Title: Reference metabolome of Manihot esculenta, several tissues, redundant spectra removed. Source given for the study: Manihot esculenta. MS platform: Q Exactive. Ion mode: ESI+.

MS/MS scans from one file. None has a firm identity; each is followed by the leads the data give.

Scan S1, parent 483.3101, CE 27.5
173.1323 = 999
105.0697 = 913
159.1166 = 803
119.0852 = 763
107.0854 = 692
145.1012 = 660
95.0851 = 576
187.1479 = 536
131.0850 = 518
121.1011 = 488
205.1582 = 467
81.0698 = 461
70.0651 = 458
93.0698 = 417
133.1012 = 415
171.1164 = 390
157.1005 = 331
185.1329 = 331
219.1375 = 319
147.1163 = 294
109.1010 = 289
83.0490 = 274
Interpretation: By mass alone: 173.1323 C13H17+, 159.1166 C12H15+, 105.0697 C8H9+.

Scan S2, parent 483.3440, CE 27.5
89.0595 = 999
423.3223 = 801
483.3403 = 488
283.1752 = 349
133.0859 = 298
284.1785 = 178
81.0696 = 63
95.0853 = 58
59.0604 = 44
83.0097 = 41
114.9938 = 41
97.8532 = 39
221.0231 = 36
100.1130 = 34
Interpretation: Tentative formulas, best first: C24H52O7P+ (score 0.68, explains 76%). If right, neutral C24H51O7P, [M+H]+. If C24H52O7P+: assigned ions: 423.3223 C22H48O5P+, 81.0696 C6H9+. Mass differences fit C2H4O2 to 423.3223.

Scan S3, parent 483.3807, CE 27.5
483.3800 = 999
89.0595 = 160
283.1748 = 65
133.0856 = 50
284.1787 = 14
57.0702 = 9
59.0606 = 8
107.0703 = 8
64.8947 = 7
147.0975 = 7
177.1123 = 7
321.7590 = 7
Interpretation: By mass alone: 133.0856 C6H13O3+, 89.0595 C4H9O2+, 57.0702 C4H9+. Often a marker: 133.0856 (polyethylene glycol unit), 89.0595 (polyethylene glycol unit); isomers are possible.

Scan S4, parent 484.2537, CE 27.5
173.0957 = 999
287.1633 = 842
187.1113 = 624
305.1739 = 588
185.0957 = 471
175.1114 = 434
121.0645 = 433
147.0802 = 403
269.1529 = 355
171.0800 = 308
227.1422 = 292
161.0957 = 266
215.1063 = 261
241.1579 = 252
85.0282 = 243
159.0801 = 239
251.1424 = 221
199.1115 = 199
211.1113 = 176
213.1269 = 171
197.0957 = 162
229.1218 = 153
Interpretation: Ion C24H38NO9+, likely [M+NH4]+ of C24H34O9; structure open.

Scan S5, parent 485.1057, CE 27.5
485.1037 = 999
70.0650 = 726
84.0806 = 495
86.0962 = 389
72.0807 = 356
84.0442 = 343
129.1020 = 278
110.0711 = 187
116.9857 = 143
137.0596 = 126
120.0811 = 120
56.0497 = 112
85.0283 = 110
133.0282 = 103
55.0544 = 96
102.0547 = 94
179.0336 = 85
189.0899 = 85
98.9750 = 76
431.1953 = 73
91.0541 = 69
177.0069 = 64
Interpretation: By mass alone: 86.0962 C5H12N+, 84.0806 C5H10N+, 70.0650 C4H8N+. Often a marker: 86.0962 (leucine or isoleucine immonium), 84.0806 (lysine or pipecolate immonium), 70.0650 (proline immonium); isomers are possible.

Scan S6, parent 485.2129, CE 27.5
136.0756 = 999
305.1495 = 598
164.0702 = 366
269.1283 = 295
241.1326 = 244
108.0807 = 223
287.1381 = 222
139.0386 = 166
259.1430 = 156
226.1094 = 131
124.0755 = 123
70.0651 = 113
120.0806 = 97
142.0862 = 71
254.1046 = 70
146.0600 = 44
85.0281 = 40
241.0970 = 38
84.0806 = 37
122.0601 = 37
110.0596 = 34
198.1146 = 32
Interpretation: Peaks explained: 305.1495 C16H21N2O4+, 241.1326 C15H17N2O+, 164.0702 C9H10NO2+, 136.0756 C8H10NO+. Ion C22H33N2O10+, likely [M+H]+ of C22H32N2O10; structure open.

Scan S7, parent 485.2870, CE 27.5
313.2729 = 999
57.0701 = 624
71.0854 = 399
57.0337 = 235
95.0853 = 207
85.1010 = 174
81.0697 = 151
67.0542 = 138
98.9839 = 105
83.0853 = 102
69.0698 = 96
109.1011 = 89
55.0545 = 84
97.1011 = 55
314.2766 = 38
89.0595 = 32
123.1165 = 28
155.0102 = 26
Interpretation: Fragment formulas: 313.2729 C19H37O3+, 71.0854 C5H11+, 57.0701 C4H9+, 57.0337 C3H5O+. A weak lead: LPG 16:0, C22H45O9P, [M+H]+.

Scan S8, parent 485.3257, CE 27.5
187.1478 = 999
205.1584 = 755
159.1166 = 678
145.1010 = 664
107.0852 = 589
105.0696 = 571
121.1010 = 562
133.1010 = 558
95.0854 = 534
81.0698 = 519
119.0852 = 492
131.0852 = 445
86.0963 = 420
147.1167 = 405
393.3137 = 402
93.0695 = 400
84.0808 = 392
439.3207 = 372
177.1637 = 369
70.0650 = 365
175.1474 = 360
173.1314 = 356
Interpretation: Mass differences fit CH2O2 to 439.3207. By mass alone: 159.1166 C12H15+, 145.1010 C11H13+, 107.0852 C8H11+.

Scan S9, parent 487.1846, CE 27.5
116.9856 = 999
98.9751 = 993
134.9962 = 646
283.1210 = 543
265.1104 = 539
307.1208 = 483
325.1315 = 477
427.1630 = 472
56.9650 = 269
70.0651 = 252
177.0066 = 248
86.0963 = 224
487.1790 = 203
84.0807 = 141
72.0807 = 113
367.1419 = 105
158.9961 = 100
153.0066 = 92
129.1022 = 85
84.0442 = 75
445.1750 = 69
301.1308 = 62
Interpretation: Mass differences fit C2H4O2 to 427.1630, C6H10O5 to 325.1315, C6H12O6 to 307.1208. By mass alone: 86.0963 C5H12N+, 84.0807 C5H10N+, 70.0651 C4H8N+. Often a marker: 86.0963 (leucine or isoleucine immonium), 70.0651 (proline immonium); isomers are possible.

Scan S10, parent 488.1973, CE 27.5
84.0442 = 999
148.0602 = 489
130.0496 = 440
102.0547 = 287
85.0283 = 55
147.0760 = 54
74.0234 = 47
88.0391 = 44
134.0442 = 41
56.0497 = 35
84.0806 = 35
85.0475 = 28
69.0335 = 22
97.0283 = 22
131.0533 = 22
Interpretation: By mass alone: 148.0602 C5H10NO4+, 130.0496 C5H8NO3+, 84.0442 C4H6NO+. Often a marker: 84.0442 (glutamate or glutamine fragment); isomers are possible.

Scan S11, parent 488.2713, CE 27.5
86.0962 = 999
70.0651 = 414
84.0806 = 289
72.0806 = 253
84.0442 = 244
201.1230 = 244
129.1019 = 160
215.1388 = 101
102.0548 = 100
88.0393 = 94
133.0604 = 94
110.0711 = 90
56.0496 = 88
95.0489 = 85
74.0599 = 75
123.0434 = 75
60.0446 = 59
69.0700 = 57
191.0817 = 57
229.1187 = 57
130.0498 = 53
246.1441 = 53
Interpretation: Fragments: 86.0962 C5H12N+, 70.0651 C4H8N+. Tentative composition C21H38N5O8+.

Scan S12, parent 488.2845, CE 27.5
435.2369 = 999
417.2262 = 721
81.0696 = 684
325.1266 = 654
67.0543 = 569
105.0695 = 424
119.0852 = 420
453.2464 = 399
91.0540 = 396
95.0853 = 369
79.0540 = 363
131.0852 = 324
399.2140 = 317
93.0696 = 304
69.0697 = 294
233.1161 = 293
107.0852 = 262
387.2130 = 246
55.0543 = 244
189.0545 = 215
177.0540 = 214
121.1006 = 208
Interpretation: Fragment formulas: 435.2369 C24H35O7+, 417.2262 C24H33O6+, 81.0696 C6H9+. Ion C24H42NO9+, likely [M+NH4]+ of C24H38O9; structure open.

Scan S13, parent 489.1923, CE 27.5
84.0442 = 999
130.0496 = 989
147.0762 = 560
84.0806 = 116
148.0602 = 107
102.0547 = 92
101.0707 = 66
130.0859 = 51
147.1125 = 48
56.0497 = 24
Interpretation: By mass alone: 147.0762 C5H11N2O3+, 130.0496 C5H8NO3+, 84.0442 C4H6NO+. Often a marker: 84.0442 (glutamate or glutamine fragment); isomers are possible.

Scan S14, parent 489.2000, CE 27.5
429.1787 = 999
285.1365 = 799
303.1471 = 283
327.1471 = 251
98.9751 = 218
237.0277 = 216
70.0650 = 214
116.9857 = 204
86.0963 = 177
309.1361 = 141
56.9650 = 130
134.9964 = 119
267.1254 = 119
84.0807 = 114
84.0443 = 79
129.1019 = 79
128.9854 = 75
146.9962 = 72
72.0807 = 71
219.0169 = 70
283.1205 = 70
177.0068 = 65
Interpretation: Mass differences fit C2H4O2 to 429.1787, C6H10O5 to 327.1471, C6H12O6 to 309.1361. By mass alone: 86.0963 C5H12N+, 84.0807 C5H10N+, 70.0650 C4H8N+. Often a marker: 86.0963 (leucine or isoleucine immonium), 70.0650 (proline immonium); isomers are possible.

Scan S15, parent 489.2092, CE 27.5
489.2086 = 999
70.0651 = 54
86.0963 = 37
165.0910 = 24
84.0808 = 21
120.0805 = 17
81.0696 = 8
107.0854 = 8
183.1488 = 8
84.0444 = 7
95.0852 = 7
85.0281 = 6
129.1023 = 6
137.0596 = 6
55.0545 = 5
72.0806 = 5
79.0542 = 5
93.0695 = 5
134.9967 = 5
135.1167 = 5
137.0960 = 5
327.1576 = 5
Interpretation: Tentative formulas, best first: C21H33N2O11+ (score 0.10, explains 100%). By mass alone: 165.0910 C10H13O2+, 86.0963 C5H12N+, 70.0651 C4H8N+. Often a marker: 86.0963 (leucine or isoleucine immonium), 70.0651 (proline immonium); isomers are possible.

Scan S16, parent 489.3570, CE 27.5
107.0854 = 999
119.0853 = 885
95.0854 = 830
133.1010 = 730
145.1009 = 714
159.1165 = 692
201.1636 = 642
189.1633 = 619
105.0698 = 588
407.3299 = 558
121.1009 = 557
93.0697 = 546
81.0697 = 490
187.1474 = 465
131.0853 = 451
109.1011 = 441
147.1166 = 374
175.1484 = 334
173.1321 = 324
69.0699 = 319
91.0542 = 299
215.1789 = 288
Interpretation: Fragment formulas: 133.1010 C10H13+, 119.0853 C9H11+, 107.0854 C8H11+, 95.0854 C7H11+. Ion C30H49O5+, likely [M+H]+ of C30H48O5; structure open.
Chance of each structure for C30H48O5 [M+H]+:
11% euscaphic acid, CC1CCC2(C(=O)O)CCC3(C)C(=CCC4C5(C)CC(O)C(O)C(C)(C)C5CCC43C)C2C1(C)O
9% Asiatic Acid, CC1CCC2(C(=O)O)CCC3(C)C(=CCC4C5(C)CC(O)C(O)C(C)(CO)C5CCC43C)C2C1C
5% CC1CC(C(=O)O)C2CCC3(C)C(=CCC4C5(C)CC(O)C(O)C(C)(CO)C5CCC43C)C2C1C
3% CC1CCC2(C(=O)O)CCC3(C)C(=CCC4C5(C)CCC(O)(O)C(C)(CO)C5CCC43C)C2C1C
3% arjunic acid, CC1(C)CCC2(C(=O)O)CCC3(C)C(=CCC4C5(C)CC(O)C(O)C(C)(C)C5CCC43C)C2C1O
69% other

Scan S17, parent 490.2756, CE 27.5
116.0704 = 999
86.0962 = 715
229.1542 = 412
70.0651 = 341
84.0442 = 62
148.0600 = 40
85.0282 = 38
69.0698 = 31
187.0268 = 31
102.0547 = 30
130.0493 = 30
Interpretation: Tentative formulas, best first: C22H40N3O9+ (score 0.55, explains 89%). If right, neutral C22H39N3O9, [M+H]+. By mass alone: 116.0704 C5H10NO2+, 86.0962 C5H12N+, 70.0651 C4H8N+. Often a marker: 86.0962 (leucine or isoleucine immonium), 70.0651 (proline immonium); isomers are possible.

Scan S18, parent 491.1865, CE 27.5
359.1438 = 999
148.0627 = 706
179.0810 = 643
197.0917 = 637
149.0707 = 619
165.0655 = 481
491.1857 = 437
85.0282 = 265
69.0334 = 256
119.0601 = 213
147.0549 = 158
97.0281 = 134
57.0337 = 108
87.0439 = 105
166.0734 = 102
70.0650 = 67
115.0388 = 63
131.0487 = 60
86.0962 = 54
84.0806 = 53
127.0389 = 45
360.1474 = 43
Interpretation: Assigned ions: 359.1438 C15H23N2O8+, 179.0810 C9H11N2O2+. Tentative composition C20H31N2O12+.

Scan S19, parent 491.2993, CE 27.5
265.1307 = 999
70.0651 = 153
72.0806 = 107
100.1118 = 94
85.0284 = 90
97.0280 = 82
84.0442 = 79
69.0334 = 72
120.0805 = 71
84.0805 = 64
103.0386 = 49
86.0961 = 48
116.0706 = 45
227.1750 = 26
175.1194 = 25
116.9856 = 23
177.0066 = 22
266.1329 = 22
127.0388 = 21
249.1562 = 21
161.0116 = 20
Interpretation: By mass alone: 100.1118 C6H14N+, 72.0806 C4H10N+, 70.0651 C4H8N+. Often a marker: 70.0651 (proline immonium); isomers are possible.

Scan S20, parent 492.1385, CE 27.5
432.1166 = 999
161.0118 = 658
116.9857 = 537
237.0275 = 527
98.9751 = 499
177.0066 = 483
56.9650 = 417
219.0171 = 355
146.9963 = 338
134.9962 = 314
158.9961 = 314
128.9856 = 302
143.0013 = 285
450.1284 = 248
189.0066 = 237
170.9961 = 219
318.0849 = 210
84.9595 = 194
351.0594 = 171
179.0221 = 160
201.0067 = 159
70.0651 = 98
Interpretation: Mass differences fit C2H2O to 450.1284, C2H4O2 to 432.1166. By mass alone: 70.0651 C4H8N+.

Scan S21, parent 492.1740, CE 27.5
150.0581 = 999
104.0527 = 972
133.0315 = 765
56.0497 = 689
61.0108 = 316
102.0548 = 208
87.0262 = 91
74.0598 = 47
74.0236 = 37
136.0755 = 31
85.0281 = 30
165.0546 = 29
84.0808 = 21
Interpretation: Tentative formulas, best first: C17H34NO13S+ (score 0.14, explains 100%). By mass alone: 102.0548 C4H8NO2+, 56.0497 C3H6N+.

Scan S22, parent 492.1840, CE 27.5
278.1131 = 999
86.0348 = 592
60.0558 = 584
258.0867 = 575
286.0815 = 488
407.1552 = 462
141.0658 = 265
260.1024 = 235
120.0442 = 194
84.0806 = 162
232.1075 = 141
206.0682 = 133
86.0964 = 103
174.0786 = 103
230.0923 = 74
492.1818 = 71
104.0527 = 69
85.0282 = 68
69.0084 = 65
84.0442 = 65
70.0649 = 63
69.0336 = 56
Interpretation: By mass alone: 141.0658 C6H9N2O2+, 86.0964 C5H12N+, 84.0806 C5H10N+. Often a marker: 84.0806 (lysine or pipecolate immonium); isomers are possible.
